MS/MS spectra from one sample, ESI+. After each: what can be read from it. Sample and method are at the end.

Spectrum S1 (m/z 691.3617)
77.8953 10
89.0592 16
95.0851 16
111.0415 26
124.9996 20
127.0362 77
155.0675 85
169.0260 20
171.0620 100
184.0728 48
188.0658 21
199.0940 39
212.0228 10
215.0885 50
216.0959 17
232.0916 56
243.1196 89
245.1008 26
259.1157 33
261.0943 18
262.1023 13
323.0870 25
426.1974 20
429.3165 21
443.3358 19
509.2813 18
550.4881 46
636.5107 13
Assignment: Low-mass fragments fit 95.0851 C7H11+, 89.0592 C4H9O2+. Often a marker: 89.0592 (polyethylene glycol unit); isomers are possible. No formula scored well. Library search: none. tR 10.3 min.

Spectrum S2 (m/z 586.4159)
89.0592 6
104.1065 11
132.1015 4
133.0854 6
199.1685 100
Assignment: Likely CCCCCCCCCC(=O)OCCOCCOCCOCCOCCOCCOCCOCCOCCO (C28H56O11, [M+NH4]+). Class: Fatty Acyls. tR 9.1 min.
Peak formulas, by exact mass: 89.0592 = C4H9O2+ | 133.0854 = C6H13O3+ | 199.1685 = C12H23O2+
Ranked candidates for C28H56O11 [M+NH4]+: 0.77 CCCCCCCCCC(=O)OCCOCCOCCOCCOCCOCCOCCOCCOCCO | 0.23 something else

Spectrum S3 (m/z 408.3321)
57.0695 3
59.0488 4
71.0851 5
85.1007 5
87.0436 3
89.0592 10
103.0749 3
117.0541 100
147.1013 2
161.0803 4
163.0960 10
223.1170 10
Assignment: Likely methyl 2-[2-[2-(2-dodecoxyethoxy)ethoxy]ethoxy]acetate, CCCCCCCCCCCCOCCOCCOCCOCC(=O)OC or a close isomer (C21H42O6, [M+NH4]+). Class: Carboxylic acids and derivatives. tR 10.6 min.
Peak formulas, by exact mass: 71.0851 = C5H11+ | 85.1007 = C6H13+ | 117.0541 = C5H9O3+ | 163.0960 = C7H15O4+ | 223.1170 = C9H19O6+ loss of C12H27N
Ranked candidates for C21H42O6 [M+NH4]+: 0.73 methyl 2-[2-[2-(2-dodecoxyethoxy)ethoxy]ethoxy]acetate, CCCCCCCCCCCCOCCOCCOCCOCC(=O)OC | 0.27 something else

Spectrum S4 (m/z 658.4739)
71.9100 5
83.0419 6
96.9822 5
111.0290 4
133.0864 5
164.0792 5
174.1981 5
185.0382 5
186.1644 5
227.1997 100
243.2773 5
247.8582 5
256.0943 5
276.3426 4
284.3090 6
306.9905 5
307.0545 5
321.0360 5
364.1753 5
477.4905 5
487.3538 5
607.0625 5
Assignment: [M+NH4]+ of C32H64O12; a weak lead is CCCCCCCCCCCC(=O)OCCOCCOCCOCCOCCOCCOCCOCCOCCOCCO or something close to it. This scan alone may not settle the call. tR 9.7 min.
Peak formulas, by exact mass: 111.0290 = C2H7O5+ | 227.1997 = C14H27O2+
Ranked candidates for C32H64O12 [M+NH4]+: 0.69 CCCCCCCCCCCC(=O)OCCOCCOCCOCCOCCOCCOCCOCCOCCOCCO | 0.31 something else

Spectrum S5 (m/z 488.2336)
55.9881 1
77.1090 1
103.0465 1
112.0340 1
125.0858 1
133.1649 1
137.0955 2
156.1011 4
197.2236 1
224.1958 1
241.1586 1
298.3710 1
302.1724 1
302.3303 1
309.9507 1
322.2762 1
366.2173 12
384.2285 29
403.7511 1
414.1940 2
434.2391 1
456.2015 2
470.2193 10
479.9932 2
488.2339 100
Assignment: Low-mass fragments fit 156.1011 C8H14NO2+, 137.0955 C9H13O+. No formula scored well. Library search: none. tR 8.0 min.

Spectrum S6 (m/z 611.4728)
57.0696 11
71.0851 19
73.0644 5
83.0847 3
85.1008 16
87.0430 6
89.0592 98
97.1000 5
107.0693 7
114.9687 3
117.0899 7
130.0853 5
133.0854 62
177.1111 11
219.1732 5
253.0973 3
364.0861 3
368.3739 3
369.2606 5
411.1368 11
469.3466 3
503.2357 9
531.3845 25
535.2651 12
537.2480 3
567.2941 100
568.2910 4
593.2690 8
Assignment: Likely formula C32H66O10 ([M+H]+, ion C32H67O10+). Class: Organooxygen compounds. tR 10.7 min.
Peak formulas, by exact mass: 57.0696 = C4H9+ | 71.0851 = C5H11+ | 73.0644 = C4H9O+ | 85.1008 = C6H13+ | 87.0430 = C4H7O2+ | 89.0592 = C4H9O2+ | 97.1000 = C7H13+ | 107.0693 = C4H11O3+ | 117.0899 = C6H13O2+ | 133.0854 = C6H13O3+ | 177.1111 = C8H17O4+ | 219.1732 = C15H23O+
Ranked candidates for C32H66O10 [M+H]+: 0.30 CCCCCCCCCCCCCCOCCOCCOCCOCCOCCOCCOCCOCCOCCO | 0.05 CCCCCCCCCCCCOCCCCOCCOCCOCCOCCOCCOCCOCCOCCO | 0.65 something else

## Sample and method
Source given for the study: environmental samples
MS platform: LTQ Orbitrap Elite
Material: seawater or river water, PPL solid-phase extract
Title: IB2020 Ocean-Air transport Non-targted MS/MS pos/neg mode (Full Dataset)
